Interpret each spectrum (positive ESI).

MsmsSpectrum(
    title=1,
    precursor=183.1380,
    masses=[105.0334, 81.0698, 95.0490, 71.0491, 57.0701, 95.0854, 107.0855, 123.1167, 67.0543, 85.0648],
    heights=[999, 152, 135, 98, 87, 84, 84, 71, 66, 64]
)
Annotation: C11H19O2+; most likely C11H18O2 as [M+H]+. No structure assigned. Some main peaks are unassigned, so the spectrum may be mixed. Eluted at 5.5 min.

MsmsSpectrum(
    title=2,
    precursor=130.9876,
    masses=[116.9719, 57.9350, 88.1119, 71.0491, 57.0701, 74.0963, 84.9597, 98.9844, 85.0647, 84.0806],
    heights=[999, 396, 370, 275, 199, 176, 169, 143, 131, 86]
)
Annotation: Unassigned. Eluted at 5.5 min.

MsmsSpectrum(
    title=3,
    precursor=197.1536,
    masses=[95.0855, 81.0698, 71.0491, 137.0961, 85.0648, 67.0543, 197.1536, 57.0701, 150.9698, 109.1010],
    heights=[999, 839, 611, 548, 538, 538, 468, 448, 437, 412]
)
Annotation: Fragments with one fitting formula: 137.0961 C9H13O+, 109.1010 C8H13+, 95.0855 C7H11+, 85.0648 C5H9O+, 81.0698 C6H9+, 71.0491 C4H7O+, 67.0543 C5H7+, 57.0701 C4H9+. Eluted at 5.5 min.

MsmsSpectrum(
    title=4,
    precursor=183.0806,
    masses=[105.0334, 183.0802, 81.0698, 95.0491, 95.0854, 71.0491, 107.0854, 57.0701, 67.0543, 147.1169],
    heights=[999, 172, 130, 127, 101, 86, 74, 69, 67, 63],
    annotation=["C7H5O+ benzoyl", "C13H11O+ precursor", "", "C6H7O+ loss of C7H4", "", "", "", "", "C5H7+", ""]
)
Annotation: [M+H]+ of C13H10O, probably Benzophenone, O=C(c1ccccc1)c1ccccc1. Eluted at 5.5 min.
Possible structures for C13H10O [M+H]+ (probability): Benzophenone, O=C(c1ccccc1)c1ccccc1 (78%); C=C1C=CC=C1C(=O)c1ccccc1 (in silico) (4%); something else (18%)

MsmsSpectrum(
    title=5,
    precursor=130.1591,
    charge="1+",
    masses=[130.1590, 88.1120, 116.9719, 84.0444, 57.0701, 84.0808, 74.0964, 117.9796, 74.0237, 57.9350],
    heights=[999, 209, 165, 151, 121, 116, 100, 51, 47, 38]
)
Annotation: The ion is C8H20N+. May be an in-source fragment. Eluted at 5.5 min.

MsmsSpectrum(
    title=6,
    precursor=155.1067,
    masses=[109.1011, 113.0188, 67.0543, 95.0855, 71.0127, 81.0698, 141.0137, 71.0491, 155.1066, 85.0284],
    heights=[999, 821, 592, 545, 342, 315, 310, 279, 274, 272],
    annotation=["C8H13+ loss of CH2O2", "", "C5H7+ loss of C4H8O2", "C7H11+ loss of C2H4O2", "C3H3O2+ loss of C6H12", "C6H9+ loss of C3H6O2", "", "C4H7O+ loss of C5H8O", "C9H15O2+ precursor", "C4H5O2+ loss of C5H10"]
)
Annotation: C9H15O2+; most likely C9H14O2 as [M+H]+. No structure assigned. Eluted at 5.5 min.
Possible structures for C9H14O2 [M+H]+ (probability): 5-pent-1-enyloxolan-2-one, CCCC=CC1CCC(=O)O1 (15%); something else (85%)

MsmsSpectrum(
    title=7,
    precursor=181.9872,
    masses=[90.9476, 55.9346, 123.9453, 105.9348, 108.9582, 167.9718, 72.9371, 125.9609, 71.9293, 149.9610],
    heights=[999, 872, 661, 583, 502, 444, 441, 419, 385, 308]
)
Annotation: Reads as inorganic or metal-containing ion. Eluted at 5.5 min.

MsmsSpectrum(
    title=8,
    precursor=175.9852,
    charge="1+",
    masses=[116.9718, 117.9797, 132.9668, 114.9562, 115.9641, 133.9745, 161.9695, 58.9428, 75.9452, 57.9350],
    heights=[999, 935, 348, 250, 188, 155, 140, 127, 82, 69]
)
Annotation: Reads as inorganic or metal-containing ion. Eluted at 5.5 min.

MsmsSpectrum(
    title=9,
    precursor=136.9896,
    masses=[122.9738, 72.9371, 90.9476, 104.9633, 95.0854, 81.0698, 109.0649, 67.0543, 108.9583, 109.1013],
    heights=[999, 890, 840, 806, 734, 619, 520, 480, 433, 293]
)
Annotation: Reads as inorganic or metal-containing ion. Eluted at 5.5 min.

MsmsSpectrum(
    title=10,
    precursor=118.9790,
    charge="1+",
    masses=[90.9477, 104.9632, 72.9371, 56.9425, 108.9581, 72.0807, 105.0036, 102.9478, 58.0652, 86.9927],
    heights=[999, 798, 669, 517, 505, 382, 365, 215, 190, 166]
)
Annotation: Reads as inorganic or metal-containing ion. Eluted at 5.5 min.

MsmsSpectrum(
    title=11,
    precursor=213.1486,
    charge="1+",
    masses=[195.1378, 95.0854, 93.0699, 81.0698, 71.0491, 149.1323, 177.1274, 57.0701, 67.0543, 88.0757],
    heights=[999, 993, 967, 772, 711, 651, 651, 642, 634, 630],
    annotation=["C12H19O2+ loss of H2O", "C7H11+", "C7H9+", "C6H9+", "C4H7O+", "C11H17+ loss of CH2O2 + H2O", "C12H17O+ loss of 2 H2O", "C4H9+", "C5H7+", ""]
)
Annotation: C12H21O3+; most likely C12H20O3 as [M+H]+. No structure assigned. Eluted at 5.5 min.

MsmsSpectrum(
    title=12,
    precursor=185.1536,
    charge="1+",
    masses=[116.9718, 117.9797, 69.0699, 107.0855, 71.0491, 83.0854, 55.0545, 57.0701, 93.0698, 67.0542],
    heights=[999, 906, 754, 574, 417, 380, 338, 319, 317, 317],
    annotation=["", "", "C5H9+", "C8H11+ loss of C3H10O2", "C4H7O+", "C6H11+", "C4H7+", "C4H9+", "C7H9+ loss of C4H12O2", "C5H7+"]
)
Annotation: C11H21O2+; most likely C11H20O2 as [M+H]+. No structure assigned. Eluted at 5.5 min.

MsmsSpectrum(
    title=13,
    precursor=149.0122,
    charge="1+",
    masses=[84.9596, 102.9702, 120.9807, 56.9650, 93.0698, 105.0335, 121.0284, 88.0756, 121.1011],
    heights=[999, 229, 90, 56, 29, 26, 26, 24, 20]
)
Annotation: Reads as calcium adduct ion (CaC3H9O4+). Eluted at 5.5 min.

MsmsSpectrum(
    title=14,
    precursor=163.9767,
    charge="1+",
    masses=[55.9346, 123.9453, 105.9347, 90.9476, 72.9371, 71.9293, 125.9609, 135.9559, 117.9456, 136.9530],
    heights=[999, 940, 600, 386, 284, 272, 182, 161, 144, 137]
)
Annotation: Reads as inorganic or metal-containing ion. Eluted at 5.5 min.

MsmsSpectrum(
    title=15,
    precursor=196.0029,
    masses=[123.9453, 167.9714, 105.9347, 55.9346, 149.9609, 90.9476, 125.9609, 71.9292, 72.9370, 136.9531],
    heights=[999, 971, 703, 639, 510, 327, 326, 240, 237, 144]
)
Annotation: Reads as inorganic or metal-containing ion. Eluted at 5.5 min.

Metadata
MS platform: Q Exactive
Run type: blank
Data set: BAAT knockout mouse metabolome
